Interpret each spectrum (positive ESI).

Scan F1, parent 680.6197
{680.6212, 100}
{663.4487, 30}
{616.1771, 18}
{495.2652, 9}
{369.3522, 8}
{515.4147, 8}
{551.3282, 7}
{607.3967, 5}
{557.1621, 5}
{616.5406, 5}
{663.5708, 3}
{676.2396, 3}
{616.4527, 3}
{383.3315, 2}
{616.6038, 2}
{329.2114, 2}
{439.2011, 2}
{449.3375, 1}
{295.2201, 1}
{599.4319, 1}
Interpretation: Ion formula probably C42H82NO5+. A better scan would help confirm this. RT 9.6 min.

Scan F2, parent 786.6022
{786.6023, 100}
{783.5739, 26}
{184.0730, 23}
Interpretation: Ion formula probably C44H85NO8P+. RT 9.6 min.

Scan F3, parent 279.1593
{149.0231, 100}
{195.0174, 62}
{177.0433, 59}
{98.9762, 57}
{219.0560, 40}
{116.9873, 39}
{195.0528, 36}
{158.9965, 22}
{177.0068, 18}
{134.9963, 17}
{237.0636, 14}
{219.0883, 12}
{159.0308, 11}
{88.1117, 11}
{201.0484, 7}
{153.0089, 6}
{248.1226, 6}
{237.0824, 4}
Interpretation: Ion C16H23O4+, likely [M+H]+ of C16H22O4; structure open. Some main peaks are unassigned, so the spectrum may be mixed. RT 9.7 min.

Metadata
Source: Mus musculus
Material: plasma
Treatment: maternal control diet plus BPA
Time: 10 months
Data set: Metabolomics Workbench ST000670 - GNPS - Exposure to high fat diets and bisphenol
Tags: Metabolomics Workbench, ST000670, MS analysis
MassIVE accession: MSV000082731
